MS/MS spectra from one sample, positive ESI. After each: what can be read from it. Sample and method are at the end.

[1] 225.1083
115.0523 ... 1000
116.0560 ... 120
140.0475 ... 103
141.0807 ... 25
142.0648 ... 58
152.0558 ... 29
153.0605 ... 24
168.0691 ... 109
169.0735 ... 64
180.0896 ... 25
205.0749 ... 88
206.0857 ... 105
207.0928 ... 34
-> Ranked ion formulas (unconfirmed): C11H17N2OS+, score 0.09. tR 19.2 min.

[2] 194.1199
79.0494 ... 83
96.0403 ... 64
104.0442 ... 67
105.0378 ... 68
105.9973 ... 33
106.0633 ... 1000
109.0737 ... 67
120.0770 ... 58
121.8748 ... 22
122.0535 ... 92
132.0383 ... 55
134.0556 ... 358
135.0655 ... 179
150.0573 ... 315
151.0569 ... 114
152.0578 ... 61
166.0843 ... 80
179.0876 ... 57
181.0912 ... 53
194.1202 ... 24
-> [M+H]+ of C11H15NO2, probably Ethyl 4-(dimethylamino)benzoate, CCOC(=O)c1ccc(N(C)C)cc1. tR 19.2 min.
Ranked candidates for C11H15NO2 [M+H]+: Ethyl 4-(dimethylamino)benzoate, CCOC(=O)c1ccc(N(C)C)cc1 (0.77) | something else (0.23)

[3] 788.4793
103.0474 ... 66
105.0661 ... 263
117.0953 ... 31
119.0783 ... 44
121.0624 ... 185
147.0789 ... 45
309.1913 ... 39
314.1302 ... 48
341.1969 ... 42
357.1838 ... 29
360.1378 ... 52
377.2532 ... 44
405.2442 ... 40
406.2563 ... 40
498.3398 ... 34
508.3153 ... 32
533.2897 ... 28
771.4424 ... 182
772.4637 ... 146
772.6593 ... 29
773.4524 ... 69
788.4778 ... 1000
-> Losses from the precursor: NH3 to 771.4424. tR 19.6 min.

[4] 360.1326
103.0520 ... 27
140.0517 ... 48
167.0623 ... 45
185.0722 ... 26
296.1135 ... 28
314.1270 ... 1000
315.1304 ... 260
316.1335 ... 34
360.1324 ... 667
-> Losses from the precursor: CH2O2 to 314.1270. [M+H]+ of C21H17N3O3; best candidate, uncertain: O=C(NC(Cc1ccccc1)C(=O)O)c1nccc2c1[nH]c1ccccc12. Likely class: Carboxylic acids and derivatives. tR 19.5 min.
Ranked candidates for C21H17N3O3 [M+H]+: O=C(NC(Cc1ccccc1)C(=O)O)c1nccc2c1[nH]c1ccccc12 (0.65) | O=C(NC(Cc1ccccc1)C(=O)O)c1cc2c(cn1)[nH]c1ccccc12 (0.04) | something else (0.31)

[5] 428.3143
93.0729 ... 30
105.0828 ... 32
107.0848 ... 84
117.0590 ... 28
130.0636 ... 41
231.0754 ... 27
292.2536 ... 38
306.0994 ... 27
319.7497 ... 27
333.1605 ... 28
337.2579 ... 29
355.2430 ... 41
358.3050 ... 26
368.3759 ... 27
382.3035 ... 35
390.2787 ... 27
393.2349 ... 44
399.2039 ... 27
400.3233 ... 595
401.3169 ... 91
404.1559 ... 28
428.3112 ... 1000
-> Ranked ion formulas (unconfirmed): C27H42NO3+, score 0.11. tR 18.5 min.

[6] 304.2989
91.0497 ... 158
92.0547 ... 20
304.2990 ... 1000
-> Best ion formula, uncertain: C21H38N+. A better scan would help confirm this. tR 18.6 min.

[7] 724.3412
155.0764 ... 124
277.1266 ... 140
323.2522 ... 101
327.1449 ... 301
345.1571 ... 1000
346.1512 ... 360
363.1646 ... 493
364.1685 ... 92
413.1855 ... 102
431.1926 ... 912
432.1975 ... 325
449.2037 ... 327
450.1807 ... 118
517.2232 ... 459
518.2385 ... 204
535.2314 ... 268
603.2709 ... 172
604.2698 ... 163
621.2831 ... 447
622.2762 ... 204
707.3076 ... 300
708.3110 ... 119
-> Losses from the precursor: NH3 to 707.3076. Ranked ion formulas (unconfirmed): C32H54NO17+, score 0.28. tR 18.2 min.

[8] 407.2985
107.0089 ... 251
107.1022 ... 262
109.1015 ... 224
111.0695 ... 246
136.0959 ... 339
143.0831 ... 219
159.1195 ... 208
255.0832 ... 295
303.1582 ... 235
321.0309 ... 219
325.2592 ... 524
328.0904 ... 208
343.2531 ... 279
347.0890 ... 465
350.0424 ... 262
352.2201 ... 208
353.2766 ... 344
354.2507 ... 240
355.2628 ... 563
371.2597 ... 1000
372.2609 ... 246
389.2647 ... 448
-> Fragments with one fitting formula: 136.0959 C5H14NO3+, 109.1015 C8H13+. tR 19.2 min.

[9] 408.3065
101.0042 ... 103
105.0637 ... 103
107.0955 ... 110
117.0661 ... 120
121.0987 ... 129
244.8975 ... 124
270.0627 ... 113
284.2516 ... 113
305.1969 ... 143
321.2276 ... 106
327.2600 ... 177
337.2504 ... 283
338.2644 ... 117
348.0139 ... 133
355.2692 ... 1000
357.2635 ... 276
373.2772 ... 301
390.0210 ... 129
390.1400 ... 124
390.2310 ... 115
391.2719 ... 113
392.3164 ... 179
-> Best ion formula, uncertain: C24H42NO4+. A better scan would help confirm this. tR 18.3 min.

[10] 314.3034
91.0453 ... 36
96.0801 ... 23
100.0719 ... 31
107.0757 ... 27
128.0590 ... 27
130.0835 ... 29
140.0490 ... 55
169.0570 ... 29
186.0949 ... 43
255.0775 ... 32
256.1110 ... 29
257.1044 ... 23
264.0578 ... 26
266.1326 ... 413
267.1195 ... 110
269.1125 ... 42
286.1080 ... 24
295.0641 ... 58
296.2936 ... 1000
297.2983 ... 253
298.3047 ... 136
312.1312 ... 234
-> Losses from the precursor: H2O to 296.2936. Best ion formula, uncertain: C19H40NO2+. tR 18.5 min.

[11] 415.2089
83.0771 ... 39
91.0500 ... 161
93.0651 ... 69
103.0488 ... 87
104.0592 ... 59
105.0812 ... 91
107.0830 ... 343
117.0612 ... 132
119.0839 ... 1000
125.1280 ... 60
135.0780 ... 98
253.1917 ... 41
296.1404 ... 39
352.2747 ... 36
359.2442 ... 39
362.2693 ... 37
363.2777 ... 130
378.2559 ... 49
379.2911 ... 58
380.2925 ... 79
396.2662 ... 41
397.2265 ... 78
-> Tentatively CC(=O)OCC(=CC(=O)O)CCC1C(C=O)=CC(O)C2C(C)(C)CCCC12C or a related isomer (C22H32O6, [M+Na]+). Likely class: Prenol lipids. tR 19.4 min.
Ranked candidates for C22H32O6 [M+Na]+: CC(=O)OCC(=CC(=O)O)CCC1C(C=O)=CC(O)C2C(C)(C)CCCC12C (0.44) | something else (0.56)

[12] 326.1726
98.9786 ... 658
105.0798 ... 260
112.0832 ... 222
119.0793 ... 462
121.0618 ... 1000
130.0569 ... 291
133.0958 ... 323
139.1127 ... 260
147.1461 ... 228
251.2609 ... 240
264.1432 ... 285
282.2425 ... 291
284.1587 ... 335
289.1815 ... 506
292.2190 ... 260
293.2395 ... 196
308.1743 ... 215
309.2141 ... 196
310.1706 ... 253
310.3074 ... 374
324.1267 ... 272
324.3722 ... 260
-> Losses from the precursor: C2H2O to 284.1587. Fragments with one fitting formula: 139.1127 C9H15O+, 119.0793 C4H11N2O2+. tR 18.6 min.

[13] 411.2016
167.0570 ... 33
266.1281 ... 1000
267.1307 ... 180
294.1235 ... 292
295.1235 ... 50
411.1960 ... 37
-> Likely CC(C)C(NC(=O)C(NC(=O)c1cc2c(cn1)[nH]c1ccccc12)C(C)C)C(=O)O or a close isomer (C22H26N4O4, [M+H]+). Likely class: Carboxylic acids and derivatives. tR 18.8 min.
Ranked candidates for C22H26N4O4 [M+H]+: CC(C)C(NC(=O)C(NC(=O)c1cc2c(cn1)[nH]c1ccccc12)C(C)C)C(=O)O (0.74) | something else (0.26)

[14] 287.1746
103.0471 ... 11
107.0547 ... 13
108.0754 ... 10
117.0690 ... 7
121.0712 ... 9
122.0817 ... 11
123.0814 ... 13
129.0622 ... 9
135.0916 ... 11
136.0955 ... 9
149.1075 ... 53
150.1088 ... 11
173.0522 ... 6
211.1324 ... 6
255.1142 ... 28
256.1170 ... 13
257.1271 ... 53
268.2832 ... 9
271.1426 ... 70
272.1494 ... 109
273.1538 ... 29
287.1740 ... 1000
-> Fragment formulas: 271.1426 C16H19N2O2+, 257.1271 C15H17N2O2+, 149.1075 C9H13N2+. Best ion formula, uncertain: C17H23N2O2+. tR 17.6 min.

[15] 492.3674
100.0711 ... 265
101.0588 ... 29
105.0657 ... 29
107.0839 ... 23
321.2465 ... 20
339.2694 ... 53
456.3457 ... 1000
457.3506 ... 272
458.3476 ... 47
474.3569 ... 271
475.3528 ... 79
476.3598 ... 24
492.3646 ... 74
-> Losses from the precursor: H2O to 474.3569, 2 H2O to 456.3457. Ion C29H50NO5+, likely [M+H]+ of C29H49NO5; structure open. Likely class: Steroids and steroid derivatives. tR 18.1 min.
Ranked candidates for C29H49NO5 [M+H]+: CC(CCC(=O)NCCCCC(=O)O)C1CCC2C3CC(O)C4CC(O)CCC4(C)C3CCC12C (in silico) (0.06) | Val-UDCA, CC(C)C(NC(=O)CCC(C)C1CCC2C3C(O)CC4CC(O)CCC4(C)C3CCC12C)C(=O)O (0.04) | something else (0.90)

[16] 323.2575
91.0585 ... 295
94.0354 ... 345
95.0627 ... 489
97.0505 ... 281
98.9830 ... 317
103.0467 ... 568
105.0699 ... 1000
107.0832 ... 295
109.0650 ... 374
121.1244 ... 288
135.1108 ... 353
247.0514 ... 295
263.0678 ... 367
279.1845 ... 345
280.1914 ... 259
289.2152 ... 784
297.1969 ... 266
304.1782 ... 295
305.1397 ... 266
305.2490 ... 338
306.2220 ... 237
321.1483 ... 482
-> Assigned ions: 289.2152 C19H29O2+, 105.0699 C8H9+. Best ion formula, uncertain: C20H35O3+. Much of the strong signal is not assigned to this ion. tR 17.8 min.

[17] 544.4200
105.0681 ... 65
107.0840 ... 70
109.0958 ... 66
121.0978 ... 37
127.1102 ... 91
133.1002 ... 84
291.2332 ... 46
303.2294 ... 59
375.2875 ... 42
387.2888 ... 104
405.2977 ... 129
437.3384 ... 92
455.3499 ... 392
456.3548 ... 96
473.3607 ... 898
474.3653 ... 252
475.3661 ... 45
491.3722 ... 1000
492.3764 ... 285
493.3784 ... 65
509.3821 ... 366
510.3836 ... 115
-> Losses from the precursor: H2O + NH3 to 509.3821. Ion C30H58NO7+, likely [M+NH4]+ of C30H54O7; structure open. tR 19.2 min.

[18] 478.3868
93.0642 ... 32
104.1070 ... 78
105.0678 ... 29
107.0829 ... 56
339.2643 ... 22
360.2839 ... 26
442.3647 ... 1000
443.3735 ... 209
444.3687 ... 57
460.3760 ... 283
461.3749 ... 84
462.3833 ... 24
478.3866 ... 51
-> Losses from the precursor: H2O to 460.3760, 2 H2O to 442.3647. Peaks explained: 460.3760 C29H50NO3+, 442.3647 C29H48NO2+. Best ion formula, uncertain: C29H52NO4+. tR 18.2 min.

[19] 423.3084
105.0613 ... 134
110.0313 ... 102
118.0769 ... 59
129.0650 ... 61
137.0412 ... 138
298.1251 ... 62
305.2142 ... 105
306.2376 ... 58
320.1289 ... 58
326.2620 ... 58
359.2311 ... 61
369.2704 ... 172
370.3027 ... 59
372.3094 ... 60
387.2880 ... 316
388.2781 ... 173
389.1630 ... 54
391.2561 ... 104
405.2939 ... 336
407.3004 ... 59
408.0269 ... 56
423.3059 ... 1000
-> Losses from the precursor: H2O to 405.2939, 2 H2O to 387.2880. tR 17.8 min.

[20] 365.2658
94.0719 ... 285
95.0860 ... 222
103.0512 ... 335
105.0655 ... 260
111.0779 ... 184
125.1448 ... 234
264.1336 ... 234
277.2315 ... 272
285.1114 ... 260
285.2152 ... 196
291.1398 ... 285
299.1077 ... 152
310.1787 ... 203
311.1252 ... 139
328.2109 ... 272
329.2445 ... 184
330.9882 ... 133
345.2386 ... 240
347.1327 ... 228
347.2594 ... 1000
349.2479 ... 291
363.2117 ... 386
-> Losses from the precursor: 2 H2O to 329.2445. Fragments with one fitting formula: 95.0860 C7H11+. tR 18.4 min.

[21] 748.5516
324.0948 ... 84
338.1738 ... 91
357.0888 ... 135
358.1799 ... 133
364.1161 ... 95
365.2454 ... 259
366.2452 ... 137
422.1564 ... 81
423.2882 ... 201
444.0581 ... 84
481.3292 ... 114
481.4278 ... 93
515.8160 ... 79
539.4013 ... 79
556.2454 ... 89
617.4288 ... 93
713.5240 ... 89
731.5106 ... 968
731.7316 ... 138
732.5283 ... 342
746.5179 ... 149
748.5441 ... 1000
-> Ranked ion formulas (unconfirmed): C40H79NO9P+, score 0.19; C47H74NO6+, score 0.14. tR 17.8 min.

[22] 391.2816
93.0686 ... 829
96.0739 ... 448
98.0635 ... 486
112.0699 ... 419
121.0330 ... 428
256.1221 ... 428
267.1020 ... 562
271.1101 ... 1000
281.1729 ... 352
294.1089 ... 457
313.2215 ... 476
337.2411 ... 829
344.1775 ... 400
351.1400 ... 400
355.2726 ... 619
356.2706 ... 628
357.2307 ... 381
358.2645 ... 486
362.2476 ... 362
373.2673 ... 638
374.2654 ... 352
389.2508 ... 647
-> Losses from the precursor: H2O to 373.2673. Ion formula C24H39O4+; adduct and structure open. May be an in-source fragment. Much of the strong signal is not assigned to this ion. tR 18.3 min.

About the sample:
Species: Bacteria (unidentified marine isolate)
Acquired on: micrOTOF-Q II
Extract: ethyl acetate
Method: C18 reverse phase, ESI positive, micrOTOF-Q II
Insecticidal activity class: C
Material: bacterial culture extract
Medium: A1 liquid medium
Title: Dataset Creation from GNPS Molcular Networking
